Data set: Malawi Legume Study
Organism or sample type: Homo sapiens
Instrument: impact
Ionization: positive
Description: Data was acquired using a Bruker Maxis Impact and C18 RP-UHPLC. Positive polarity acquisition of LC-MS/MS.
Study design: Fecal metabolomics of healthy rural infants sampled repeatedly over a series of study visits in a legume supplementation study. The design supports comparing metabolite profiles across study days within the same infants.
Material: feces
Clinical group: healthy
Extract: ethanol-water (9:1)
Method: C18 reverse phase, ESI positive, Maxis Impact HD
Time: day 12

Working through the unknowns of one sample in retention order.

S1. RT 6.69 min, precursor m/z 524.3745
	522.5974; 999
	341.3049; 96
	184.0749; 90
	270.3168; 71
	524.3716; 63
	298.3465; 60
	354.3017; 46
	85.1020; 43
Ion formula probably C26H55NO7P+. This scan alone may not settle the call. Much of the strong signal is not assigned to this ion.

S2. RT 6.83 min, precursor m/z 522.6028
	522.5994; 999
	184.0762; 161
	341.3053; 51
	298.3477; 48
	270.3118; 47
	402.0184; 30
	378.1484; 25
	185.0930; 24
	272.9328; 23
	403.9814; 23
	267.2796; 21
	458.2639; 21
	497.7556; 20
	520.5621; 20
No confident match or formula.

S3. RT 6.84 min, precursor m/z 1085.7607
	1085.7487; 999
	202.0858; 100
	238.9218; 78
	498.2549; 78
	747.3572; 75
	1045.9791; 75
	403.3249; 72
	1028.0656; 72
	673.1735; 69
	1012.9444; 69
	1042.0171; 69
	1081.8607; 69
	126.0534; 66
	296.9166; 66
Ion formula probably C54H110NaO19+. Another ion of the same compound would help confirm this.

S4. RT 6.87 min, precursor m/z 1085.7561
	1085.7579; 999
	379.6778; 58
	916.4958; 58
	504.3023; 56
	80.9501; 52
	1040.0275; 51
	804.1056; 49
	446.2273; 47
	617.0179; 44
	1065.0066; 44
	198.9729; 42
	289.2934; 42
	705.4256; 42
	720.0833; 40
Ion formula C54H110NaO19+; adduct and structure open. Another ion of the same compound would help confirm this.

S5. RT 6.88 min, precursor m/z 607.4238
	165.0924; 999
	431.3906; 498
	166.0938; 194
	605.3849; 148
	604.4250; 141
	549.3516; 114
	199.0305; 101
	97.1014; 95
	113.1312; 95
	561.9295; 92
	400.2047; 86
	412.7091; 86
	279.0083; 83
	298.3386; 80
Ion formula probably C35H59O8+.
Annotated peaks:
- 97.1014 C7H13+
- 165.0924 C10H13O2+
- 431.3906 C29H51O2+

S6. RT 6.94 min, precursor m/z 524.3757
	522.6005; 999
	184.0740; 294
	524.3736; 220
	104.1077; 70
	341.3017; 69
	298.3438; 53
Ion formula C26H55NO7P+; adduct and structure open. Much of the strong signal is not assigned to this ion.

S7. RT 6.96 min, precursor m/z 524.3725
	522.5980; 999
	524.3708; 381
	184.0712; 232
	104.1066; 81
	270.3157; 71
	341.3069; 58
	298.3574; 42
Ion formula C26H55NO7P+; adduct and structure open. This scan alone may not settle the call. Much of the strong signal is not assigned to this ion.

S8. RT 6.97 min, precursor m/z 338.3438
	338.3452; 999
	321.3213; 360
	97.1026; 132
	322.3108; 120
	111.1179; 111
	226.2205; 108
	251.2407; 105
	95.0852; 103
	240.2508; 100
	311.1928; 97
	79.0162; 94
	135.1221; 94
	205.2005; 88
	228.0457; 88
Ion formula C22H44NO+; adduct and structure open. This scan alone may not settle the call.

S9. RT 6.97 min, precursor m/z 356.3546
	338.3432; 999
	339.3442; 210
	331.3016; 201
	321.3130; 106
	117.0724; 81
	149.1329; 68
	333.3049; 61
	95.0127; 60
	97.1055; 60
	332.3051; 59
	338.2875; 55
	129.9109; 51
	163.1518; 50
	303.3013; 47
Ion formula probably C22H46NO2+.
Annotated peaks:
- 149.1329 C11H17+
- 321.3130 C22H41O+ (loss of H2O + NH3)
- 338.3432 C22H44NO+ (loss of H2O)

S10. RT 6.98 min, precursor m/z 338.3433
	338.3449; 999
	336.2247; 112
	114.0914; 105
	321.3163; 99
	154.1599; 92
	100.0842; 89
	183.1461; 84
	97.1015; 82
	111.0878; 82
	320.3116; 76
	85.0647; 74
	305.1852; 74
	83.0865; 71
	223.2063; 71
Ion formula C22H44NO+; adduct and structure open. This scan alone may not settle the call.

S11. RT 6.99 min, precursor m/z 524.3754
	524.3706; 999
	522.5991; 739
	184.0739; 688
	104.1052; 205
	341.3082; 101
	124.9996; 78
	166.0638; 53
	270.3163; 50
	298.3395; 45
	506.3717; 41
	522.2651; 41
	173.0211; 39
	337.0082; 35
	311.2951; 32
Ion formula C26H55NO7P+; adduct and structure open.

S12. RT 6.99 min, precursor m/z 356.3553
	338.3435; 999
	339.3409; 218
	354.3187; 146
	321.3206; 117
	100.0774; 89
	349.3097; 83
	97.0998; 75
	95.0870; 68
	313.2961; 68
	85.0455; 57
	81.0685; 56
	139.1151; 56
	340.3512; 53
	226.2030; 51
Ion formula probably C22H46NO2+.
Annotated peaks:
- 338.3435 C22H44NO+ (loss of H2O)

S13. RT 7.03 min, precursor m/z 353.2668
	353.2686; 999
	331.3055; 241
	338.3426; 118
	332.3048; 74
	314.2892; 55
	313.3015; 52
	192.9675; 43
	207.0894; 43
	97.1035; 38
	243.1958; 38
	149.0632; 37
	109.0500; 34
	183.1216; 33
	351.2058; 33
Ion formula probably C21H37O4+. This scan alone may not settle the call.

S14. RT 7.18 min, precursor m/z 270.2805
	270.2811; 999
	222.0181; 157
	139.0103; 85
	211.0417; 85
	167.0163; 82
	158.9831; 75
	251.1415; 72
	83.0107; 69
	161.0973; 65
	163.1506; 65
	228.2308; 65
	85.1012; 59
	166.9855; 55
Ion formula probably C17H36NO+. This scan alone may not settle the call.

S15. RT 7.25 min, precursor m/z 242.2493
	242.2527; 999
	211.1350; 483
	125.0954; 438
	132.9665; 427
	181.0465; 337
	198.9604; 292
Ion formula probably C15H32NO+. This scan alone may not settle the call.

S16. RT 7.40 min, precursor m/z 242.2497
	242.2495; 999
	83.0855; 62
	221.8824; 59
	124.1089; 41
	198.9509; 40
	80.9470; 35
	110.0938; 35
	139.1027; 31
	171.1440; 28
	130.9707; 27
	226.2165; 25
Ion formula probably C15H32NO+. This scan alone may not settle the call.

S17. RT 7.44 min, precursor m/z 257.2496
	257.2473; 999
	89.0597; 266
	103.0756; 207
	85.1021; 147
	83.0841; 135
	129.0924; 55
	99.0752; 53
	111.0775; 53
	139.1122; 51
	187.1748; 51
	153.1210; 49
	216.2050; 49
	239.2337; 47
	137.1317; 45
C16H33O2+; most likely C16H32O2 as [M+H]+. No structure assigned. Likely class: Fatty Acyls.
Ranked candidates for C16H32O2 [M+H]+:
- Palmitic acid, CCCCCCCCCCCCCCCC(=O)O 0.30
- Ethyl myristate, CCCCCCCCCCCCCC(=O)OCC 0.19
- Methyl pentadecanoate, CCCCCCCCCCCCCCC(=O)OC 0.05
- something else 0.46
Annotated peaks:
- 85.1021 C6H13+
- 103.0756 C5H11O2+
- 137.1317 C10H17+
- 139.1122 C9H15O+
- 257.2473 precursor

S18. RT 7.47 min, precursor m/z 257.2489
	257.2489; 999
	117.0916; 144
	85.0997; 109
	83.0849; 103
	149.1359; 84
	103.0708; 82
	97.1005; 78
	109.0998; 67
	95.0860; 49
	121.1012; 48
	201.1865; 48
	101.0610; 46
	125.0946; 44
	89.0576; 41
Ion formula C16H33O2+; adduct and structure open.

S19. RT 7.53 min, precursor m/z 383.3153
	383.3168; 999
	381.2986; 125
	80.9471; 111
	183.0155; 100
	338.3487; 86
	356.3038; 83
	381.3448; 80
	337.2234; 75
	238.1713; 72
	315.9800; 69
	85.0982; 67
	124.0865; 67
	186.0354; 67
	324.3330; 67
Ion formula probably C23H43O4+. This scan alone may not settle the call.

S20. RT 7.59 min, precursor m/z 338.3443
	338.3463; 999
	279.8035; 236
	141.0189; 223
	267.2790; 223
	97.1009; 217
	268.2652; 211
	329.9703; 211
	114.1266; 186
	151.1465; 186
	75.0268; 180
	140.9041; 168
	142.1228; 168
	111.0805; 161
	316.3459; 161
Ion formula probably C22H44NO+. This scan alone may not settle the call.

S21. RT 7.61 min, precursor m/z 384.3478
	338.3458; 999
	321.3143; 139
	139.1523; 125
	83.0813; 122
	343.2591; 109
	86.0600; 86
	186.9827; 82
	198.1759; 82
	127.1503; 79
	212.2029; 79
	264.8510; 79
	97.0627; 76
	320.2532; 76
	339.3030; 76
Ion formula C23H46NO3+; adduct and structure open.

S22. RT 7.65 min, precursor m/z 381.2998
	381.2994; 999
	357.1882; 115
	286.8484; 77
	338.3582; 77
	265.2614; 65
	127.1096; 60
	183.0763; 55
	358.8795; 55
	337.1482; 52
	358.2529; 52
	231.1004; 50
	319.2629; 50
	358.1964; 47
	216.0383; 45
Ion formula probably C23H41O4+. This scan alone may not settle the call.

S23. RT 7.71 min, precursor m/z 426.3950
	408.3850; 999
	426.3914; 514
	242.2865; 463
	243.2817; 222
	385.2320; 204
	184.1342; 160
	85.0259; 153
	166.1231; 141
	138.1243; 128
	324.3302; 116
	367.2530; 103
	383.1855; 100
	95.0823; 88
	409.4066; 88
C26H52NO3+; most likely C26H51NO3 as [M+H]+. No structure assigned.

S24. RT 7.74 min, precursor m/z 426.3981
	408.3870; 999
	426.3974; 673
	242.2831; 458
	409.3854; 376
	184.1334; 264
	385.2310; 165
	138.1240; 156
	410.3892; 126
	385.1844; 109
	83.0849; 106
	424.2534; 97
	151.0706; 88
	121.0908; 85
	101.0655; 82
Ion formula C26H52NO3+; adduct and structure open. This scan alone may not settle the call.
Annotated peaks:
- 83.0849 C6H11+
- 184.1334 C10H18NO2+
- 242.2831 C16H36N+
- 408.3870 C26H50NO2+ (loss of H2O)
- 426.3974 precursor

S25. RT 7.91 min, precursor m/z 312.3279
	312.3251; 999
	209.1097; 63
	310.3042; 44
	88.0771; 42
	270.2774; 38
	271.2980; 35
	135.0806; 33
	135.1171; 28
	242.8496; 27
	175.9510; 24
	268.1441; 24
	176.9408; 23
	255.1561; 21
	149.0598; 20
Ion formula probably C20H42NO+. This scan alone may not settle the call.

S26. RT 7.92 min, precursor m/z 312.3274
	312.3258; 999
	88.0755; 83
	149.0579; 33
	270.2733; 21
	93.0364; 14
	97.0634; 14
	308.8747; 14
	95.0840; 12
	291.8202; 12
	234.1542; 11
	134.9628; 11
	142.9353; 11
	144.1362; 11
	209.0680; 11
Ion formula C20H42NO+; adduct and structure open. This scan alone may not settle the call.

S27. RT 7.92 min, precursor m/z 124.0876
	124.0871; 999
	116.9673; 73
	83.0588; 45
Ion formula probably C6H10N3+. This scan alone may not settle the call.

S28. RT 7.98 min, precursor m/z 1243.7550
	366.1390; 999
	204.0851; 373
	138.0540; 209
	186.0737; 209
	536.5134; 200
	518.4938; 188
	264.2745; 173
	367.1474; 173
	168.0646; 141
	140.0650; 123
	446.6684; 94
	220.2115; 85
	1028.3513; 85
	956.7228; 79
Ion formula probably C60H111N2O24+. Likely class: Sphingolipids.
Ranked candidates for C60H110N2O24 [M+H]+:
- GA1 t18:0/16:1, CCCCCCCCCC=CCCCCC(=O)NC(COC1OC(CO)C(OC2OC(CO)C(OC3OC(CO)C(O)C(OC4OC(CO)C(O)C(O)C4O)C3NC(C)=O)C(O)C2O)C(O)C1O)C(O)C(O)CCCCCCCCCCCCCC 0.29
- Gb4Cer t18:0/16:1, CCCCCCCCCC=CCCCCC(=O)NC(COC1OC(CO)C(OC2OC(CO)C(OC3OC(CO)C(O)C(OC4OC(CO)C(O)C(O)C4NC(C)=O)C3O)C(O)C2O)C(O)C1O)C(O)C(O)CCCCCCCCCCCCCC 0.22
- iGb4Cer t18:0/16:1, CCCCCCC=CCCCCCCCC(=O)NC(COC1OC(CO)C(OC2OC(CO)C(O)C(OC3OC(CO)C(O)C(OC4OC(CO)C(O)C(O)C4NC(C)=O)C3O)C2O)C(O)C1O)C(O)C(O)CCCCCCCCCCCCCC 0.04
- something else 0.45
Annotated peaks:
- 138.0540 C7H8NO2+
- 168.0646 C8H10NO3+
- 366.1390 C14H24NO10+
- 518.4938 C34H64NO2+

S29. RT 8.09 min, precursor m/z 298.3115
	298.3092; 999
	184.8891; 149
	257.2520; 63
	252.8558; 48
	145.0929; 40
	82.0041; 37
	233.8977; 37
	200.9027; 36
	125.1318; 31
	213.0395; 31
Ion formula probably C19H40NO+.
